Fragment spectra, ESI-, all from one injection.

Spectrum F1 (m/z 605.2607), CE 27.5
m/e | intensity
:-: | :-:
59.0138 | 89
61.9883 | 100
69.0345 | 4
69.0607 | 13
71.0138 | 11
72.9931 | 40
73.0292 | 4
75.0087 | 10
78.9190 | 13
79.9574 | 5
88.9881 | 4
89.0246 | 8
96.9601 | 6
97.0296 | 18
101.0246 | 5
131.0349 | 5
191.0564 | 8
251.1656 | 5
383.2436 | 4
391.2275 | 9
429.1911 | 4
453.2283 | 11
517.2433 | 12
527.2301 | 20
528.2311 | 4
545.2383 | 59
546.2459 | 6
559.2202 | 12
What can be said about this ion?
Tentative composition C31H41O12-.
Fragment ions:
  59.0138 = C2H3O2-
  69.0345 = C4H5O-
  71.0138 = C3H3O2-
  72.9931 = C2HO3-
  75.0087 = C2H3O3-
  88.9881 = C2HO4-
  89.0246 = C3H5O3-
  97.0296 = C5H5O2-
  101.0246 = C4H5O3-
  131.0349 = C5H7O4-
  191.0564 = C7H11O6-
  251.1656 = C15H23O3-
  383.2436 = C21H35O6-
  391.2275 = C26H31O3-
  453.2283 = C27H33O6-
  527.2301 = C29H35O9-
  559.2202 = C29H35O11-

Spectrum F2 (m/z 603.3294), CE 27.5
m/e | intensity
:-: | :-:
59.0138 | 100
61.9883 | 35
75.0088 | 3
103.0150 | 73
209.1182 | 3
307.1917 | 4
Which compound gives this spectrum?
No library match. Ranked ion formulas (unconfirmed): C32H47N2O9-, score 0.51. If C32H47N2O9-: fragment formulas: 307.1917 C18H27O4-, 103.0150 C2H3N2O3-, 59.0138 C2H3O2-.

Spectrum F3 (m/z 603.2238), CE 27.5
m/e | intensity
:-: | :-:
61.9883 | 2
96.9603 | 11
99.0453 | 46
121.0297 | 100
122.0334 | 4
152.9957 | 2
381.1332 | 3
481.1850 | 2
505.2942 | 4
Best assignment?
C34H35O10-; most likely C34H36O10 as [M-H]-. No structure assigned.
Fragment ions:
  99.0453 = C5H7O2-
  121.0297 = C7H5O2-
Structure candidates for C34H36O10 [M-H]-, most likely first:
  C=C(C)C12OC3(c4ccccc4)OC1C1C4OC4(CO)C(O)C4(O)C(=O)C(C)CC4C1(O3)C(C)C2OC(=O)c1ccccc1, p=30%
  something else, p=70%

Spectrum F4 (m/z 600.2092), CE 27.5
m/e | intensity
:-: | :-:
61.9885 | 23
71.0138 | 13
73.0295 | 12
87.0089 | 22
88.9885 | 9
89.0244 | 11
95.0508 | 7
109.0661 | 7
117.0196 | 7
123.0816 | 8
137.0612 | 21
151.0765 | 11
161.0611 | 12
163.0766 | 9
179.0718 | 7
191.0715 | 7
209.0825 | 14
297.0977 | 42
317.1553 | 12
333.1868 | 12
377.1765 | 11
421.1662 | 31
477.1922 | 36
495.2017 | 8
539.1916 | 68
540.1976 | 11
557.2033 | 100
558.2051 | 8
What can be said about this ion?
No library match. Ranked ion formulas (unconfirmed): C30H34NO12-, score 0.77. If C30H34NO12-: peaks explained: 557.2033 C29H33O11-, 539.1916 C29H31O10-, 477.1922 C28H29O7-, 421.1662 C25H25O6-, 377.1765 C24H25O4-, 333.1868 C23H25O2-, 317.1553 C22H21O2-, 297.0977 C14H17O7-, 209.0825 C11H13O4-, 191.0715 C11H11O3-, 179.0718 C10H11O3-, 163.0766 C10H11O2-, 161.0611 C10H9O2-, 151.0765 C9H11O2-, 137.0612 C8H9O2-, 123.0816 C8H11O-, 117.0196 C4H5O4-, 109.0661 C7H9O-, 95.0508 C6H7O-, 89.0244 C3H5O3-, 88.9885 C2HO4-, 87.0089 C3H3O3-, 73.0295 C3H5O2-, 71.0138 C3H3O2-. Losses from the precursor: HNCO to 557.2033.

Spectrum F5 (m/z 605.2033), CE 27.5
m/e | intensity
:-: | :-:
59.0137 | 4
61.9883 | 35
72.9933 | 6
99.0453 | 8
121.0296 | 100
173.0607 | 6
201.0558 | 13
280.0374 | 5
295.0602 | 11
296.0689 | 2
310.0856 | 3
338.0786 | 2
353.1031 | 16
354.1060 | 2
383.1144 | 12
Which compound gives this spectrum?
Tentative composition C33H33O11-.
Fragment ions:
  59.0137 = C2H3O2-
  72.9933 = C2HO3-
  99.0453 = C5H7O2-
  121.0296 = C7H5O2-
  173.0607 = C11H9O2-
  201.0558 = C12H9O3-
  353.1031 = C20H17O6-
  383.1144 = C21H19O7-

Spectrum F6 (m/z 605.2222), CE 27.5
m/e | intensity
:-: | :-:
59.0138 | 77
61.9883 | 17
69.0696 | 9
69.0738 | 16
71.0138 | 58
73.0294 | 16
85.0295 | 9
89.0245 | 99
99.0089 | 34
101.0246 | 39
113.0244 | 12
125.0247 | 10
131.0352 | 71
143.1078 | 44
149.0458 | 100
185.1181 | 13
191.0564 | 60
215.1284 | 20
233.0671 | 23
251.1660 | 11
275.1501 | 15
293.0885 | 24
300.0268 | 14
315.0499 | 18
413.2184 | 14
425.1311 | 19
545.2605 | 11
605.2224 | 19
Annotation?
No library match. No formula scored well. Low-mass fragments fit 149.0458 C5H9O5-, 143.1078 C8H15O2-, 131.0352 C5H7O4-, 125.0247 C6H5O3-, 113.0244 C5H5O3-, 101.0246 C4H5O3-, 99.0089 C4H3O3-, 89.0245 C3H5O3-, 85.0295 C4H5O2-, 73.0294 C3H5O2-, 71.0138 C3H3O2-, 59.0138 C2H3O2-.

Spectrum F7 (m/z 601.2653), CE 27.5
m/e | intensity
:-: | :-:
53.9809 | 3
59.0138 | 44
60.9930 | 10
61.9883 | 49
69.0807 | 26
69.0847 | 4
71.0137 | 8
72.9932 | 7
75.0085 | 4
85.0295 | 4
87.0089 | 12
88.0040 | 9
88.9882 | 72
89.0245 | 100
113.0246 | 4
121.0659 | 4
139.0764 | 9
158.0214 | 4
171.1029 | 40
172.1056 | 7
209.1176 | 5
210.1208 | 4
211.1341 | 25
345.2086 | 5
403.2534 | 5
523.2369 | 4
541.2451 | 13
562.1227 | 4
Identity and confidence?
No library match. No formula scored well. Losses from the precursor: C2H4O2 to 541.2451. Low-mass fragments fit 171.1029 C9H15O3-, 89.0245 C3H5O3-, 87.0089 C3H3O3-, 72.9932 C2HO3-, 71.0137 C3H3O2-, 59.0138 C2H3O2-.

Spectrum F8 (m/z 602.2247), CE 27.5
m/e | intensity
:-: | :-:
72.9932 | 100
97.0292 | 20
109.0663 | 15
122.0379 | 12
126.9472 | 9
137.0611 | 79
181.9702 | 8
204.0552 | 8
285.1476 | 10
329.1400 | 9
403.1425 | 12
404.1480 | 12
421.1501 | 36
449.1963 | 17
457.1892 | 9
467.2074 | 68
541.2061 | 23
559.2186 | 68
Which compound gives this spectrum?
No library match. No formula scored well. Losses from the precursor: HNCO to 559.2186. Low-mass fragments fit 137.0611 C8H9O2-, 109.0663 C7H9O-, 97.0292 C5H5O2-, 72.9932 C2HO3-.

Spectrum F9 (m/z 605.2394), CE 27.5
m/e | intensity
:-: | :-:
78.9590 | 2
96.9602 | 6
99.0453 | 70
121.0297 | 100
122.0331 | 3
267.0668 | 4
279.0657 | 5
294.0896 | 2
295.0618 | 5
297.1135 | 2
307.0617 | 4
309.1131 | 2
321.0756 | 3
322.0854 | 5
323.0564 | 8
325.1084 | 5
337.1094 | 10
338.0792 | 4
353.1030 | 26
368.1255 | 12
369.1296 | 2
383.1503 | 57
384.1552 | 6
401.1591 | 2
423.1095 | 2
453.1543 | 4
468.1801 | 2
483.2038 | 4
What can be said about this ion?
Tentative composition C34H37O10-.
Fragment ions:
  99.0453 = C5H7O2-
  121.0297 = C7H5O2-
  267.0668 = C16H11O4-
  295.0618 = C17H11O5-
  307.0617 = C18H11O5-
  323.0564 = C18H11O6-
  325.1084 = C19H17O5-
  337.1094 = C20H17O5-
  353.1030 = C20H17O6-
  383.1503 = C22H23O6-
  483.2038 = C27H31O8-

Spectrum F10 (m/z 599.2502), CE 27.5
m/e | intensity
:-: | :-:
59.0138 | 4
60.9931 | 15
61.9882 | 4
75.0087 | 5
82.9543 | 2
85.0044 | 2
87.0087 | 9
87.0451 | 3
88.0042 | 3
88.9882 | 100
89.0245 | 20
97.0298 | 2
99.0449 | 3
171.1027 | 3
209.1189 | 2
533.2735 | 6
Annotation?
Tentative composition C32H39O11-.
Fragment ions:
  60.9931 = CHO3-
  75.0087 = C2H3O3-
  87.0087 = C3H3O3-
  88.9882 = C2HO4-
  89.0245 = C3H5O3-

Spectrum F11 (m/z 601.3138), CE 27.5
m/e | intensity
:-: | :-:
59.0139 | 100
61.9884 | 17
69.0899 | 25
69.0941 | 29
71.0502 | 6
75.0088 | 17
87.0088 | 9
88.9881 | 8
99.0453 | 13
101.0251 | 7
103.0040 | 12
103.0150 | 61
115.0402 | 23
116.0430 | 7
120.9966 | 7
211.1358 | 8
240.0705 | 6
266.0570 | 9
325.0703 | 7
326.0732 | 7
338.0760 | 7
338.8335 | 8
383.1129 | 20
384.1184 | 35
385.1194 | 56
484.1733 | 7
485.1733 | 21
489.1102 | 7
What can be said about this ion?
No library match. No formula scored well. Low-mass fragments fit 115.0402 C5H7O3-, 103.0040 C3H3O4-, 101.0251 C4H5O3-, 99.0453 C5H7O2-, 87.0088 C3H3O3-, 75.0088 C2H3O3-, 71.0502 C4H7O-, 59.0139 C2H3O2-.

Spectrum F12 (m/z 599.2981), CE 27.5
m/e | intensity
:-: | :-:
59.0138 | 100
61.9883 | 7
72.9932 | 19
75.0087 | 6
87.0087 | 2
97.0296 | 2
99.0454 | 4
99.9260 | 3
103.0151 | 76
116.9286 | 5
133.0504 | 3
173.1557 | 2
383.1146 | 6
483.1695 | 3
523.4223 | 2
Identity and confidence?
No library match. Ranked ion formulas (unconfirmed): C32H43N2O9-, score 0.32. Low-mass fragments fit 75.0087 C2H3O3-, 72.9932 C2HO3-, 59.0138 C2H3O2-.

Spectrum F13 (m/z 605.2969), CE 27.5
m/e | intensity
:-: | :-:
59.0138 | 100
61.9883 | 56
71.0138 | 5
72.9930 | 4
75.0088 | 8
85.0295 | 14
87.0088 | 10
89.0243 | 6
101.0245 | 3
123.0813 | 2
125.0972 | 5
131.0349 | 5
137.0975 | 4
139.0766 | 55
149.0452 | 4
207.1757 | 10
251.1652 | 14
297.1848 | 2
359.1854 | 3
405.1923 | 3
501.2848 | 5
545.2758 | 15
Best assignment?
Tentative composition C32H45O11-.
Fragment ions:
  59.0138 = C2H3O2-
  71.0138 = C3H3O2-
  72.9930 = C2HO3-
  75.0088 = C2H3O3-
  85.0295 = C4H5O2-
  87.0088 = C3H3O3-
  89.0243 = C3H5O3-
  125.0972 = C8H13O-
  131.0349 = C5H7O4-
  137.0975 = C9H13O-
  139.0766 = C8H11O2-
  207.1757 = C14H23O-
  251.1652 = C15H23O3-
  545.2758 = C30H41O9-

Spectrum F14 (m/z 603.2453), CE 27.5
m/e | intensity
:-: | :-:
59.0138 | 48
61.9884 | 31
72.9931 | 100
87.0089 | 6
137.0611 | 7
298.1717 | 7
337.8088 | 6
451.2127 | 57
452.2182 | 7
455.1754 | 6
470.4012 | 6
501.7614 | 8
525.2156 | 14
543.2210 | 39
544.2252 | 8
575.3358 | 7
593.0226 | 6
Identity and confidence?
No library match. No formula scored well. Low-mass fragments fit 137.0611 C8H9O2-, 87.0089 C3H3O3-, 72.9931 C2HO3-, 59.0138 C2H3O2-.

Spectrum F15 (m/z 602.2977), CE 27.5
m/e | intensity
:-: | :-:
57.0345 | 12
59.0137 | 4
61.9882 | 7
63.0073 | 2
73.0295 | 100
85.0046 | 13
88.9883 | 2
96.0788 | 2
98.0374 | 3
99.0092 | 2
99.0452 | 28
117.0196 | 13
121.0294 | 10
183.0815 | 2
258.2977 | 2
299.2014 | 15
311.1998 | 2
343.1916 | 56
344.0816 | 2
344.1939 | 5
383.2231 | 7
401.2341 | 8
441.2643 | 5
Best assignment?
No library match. No formula scored well. Low-mass fragments fit 121.0294 C7H5O2-, 117.0196 C4H5O4-, 99.0452 C5H7O2-, 73.0295 C3H5O2-, 57.0345 C3H5O-.

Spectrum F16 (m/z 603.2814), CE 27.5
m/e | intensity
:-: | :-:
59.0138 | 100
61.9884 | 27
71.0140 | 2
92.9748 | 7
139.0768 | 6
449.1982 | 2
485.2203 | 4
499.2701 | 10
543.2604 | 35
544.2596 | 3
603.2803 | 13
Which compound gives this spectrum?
Tentative composition C32H43O11-.
Fragment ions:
  59.0138 = C2H3O2-
  139.0768 = C8H11O2-
  485.2203 = C27H33O8-
  499.2701 = C29H39O7-
  543.2604 = C30H39O9-
  603.2803 = C32H43O11- precursor

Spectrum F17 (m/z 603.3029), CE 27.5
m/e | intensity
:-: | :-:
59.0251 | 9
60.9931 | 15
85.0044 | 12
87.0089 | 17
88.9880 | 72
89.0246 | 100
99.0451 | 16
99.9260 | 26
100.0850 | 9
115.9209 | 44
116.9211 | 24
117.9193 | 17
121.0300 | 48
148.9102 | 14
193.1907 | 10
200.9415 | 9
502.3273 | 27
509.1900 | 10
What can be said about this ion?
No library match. No formula scored well. Low-mass fragments fit 99.0451 C5H7O2-, 89.0246 C3H5O3-, 87.0089 C3H3O3-.

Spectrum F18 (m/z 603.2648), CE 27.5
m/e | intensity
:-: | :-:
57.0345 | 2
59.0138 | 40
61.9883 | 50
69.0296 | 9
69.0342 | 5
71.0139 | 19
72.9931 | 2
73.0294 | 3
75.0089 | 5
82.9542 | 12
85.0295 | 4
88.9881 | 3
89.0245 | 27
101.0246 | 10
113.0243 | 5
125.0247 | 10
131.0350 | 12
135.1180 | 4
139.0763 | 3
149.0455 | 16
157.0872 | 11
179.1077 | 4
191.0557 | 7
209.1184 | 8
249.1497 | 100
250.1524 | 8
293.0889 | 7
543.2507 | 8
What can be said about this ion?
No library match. No formula scored well. Low-mass fragments fit 157.0872 C8H13O3-, 131.0350 C5H7O4-, 125.0247 C6H5O3-, 101.0246 C4H5O3-, 89.0245 C3H5O3-, 75.0089 C2H3O3-, 71.0139 C3H3O2-, 59.0138 C2H3O2-.

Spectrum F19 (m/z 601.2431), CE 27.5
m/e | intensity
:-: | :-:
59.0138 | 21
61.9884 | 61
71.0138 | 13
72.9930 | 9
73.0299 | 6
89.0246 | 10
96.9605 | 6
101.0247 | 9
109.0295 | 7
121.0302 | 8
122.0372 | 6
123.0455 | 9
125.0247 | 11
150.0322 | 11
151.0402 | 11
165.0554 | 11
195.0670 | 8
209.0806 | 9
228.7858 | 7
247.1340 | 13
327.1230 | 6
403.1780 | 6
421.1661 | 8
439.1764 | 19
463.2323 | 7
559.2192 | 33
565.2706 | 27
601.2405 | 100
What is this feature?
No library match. No formula scored well. Low-mass fragments fit 125.0247 C6H5O3-, 123.0455 C7H7O2-, 109.0295 C6H5O2-, 101.0247 C4H5O3-, 89.0246 C3H5O3-, 73.0299 C3H5O2-, 72.9930 C2HO3-, 71.0138 C3H3O2-, 59.0138 C2H3O2-.

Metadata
Organism listed for the study: Schisandra chinensis
Instrument: Q Exactive
Title: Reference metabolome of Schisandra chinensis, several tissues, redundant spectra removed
